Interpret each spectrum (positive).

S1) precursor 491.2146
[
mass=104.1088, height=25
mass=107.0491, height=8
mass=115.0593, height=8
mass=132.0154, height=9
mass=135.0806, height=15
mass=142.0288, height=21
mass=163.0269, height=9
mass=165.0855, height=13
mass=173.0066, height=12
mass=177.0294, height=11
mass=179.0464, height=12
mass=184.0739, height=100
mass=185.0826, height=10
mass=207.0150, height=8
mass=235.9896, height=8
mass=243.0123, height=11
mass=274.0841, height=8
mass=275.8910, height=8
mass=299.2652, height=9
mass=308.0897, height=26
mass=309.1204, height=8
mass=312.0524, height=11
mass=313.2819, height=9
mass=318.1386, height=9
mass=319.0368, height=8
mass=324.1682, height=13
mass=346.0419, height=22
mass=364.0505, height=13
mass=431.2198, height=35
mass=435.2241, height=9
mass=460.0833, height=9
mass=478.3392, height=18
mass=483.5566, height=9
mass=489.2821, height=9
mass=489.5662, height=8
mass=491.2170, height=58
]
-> Low-mass fragments fit 135.0806 C9H11O+, 107.0491 C7H7O+. RT 7.7 min.

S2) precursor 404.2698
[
mass=119.0888, height=4
mass=149.1328, height=2 C11H17+
mass=171.0950, height=5
mass=172.1005, height=5 C11H12N2+•
mass=173.1078, height=5 C11H13N2+
mass=184.0736, height=3
mass=186.1160, height=4 C12H14N2+•
mass=187.1223, height=14 C12H15N2+
mass=188.1075, height=4 C12H14NO+
mass=202.1333, height=7 C12H16N3+
mass=203.1395, height=2
mass=204.1419, height=2
mass=227.1595, height=3
mass=228.1565, height=2
mass=317.1668, height=3
mass=318.1562, height=4
mass=327.1911, height=3
mass=331.1841, height=4
mass=332.1755, height=4 C21H22N3O+
mass=333.1876, height=2
mass=343.1773, height=4
mass=344.1716, height=3
mass=346.1923, height=9 C22H24N3O+
mass=347.1967, height=6
mass=348.2098, height=6
mass=349.2139, height=3
mass=357.2011, height=8
mass=358.1907, height=4
mass=369.1989, height=2
mass=372.2174, height=18
mass=373.2250, height=6
mass=387.2415, height=9 C26H31N2O+
mass=388.2390, height=32 C25H30N3O+
mass=389.2430, height=13
mass=402.2390, height=3
mass=404.2708, height=100 C26H34N3O+ (precursor)
]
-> Ion C26H34N3O+, likely [M+H]+ of C26H33N3O; structure open. RT 7.5 min.

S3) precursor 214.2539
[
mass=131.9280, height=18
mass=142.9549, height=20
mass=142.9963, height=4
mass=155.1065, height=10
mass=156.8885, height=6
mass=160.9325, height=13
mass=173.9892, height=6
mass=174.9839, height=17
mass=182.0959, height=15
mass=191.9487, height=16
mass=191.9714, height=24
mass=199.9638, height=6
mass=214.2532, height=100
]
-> Best ion formula, uncertain: C14H32N+. A better scan would help confirm this. Much of the strong signal is not assigned to this ion. RT 7.7 min.

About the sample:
Organism: Mus musculus
Acquired on: Bruker impact HD (Q-TOF)
Study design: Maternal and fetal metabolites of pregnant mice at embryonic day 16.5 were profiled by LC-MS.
Sample: time: embryonic day 16.5
Project: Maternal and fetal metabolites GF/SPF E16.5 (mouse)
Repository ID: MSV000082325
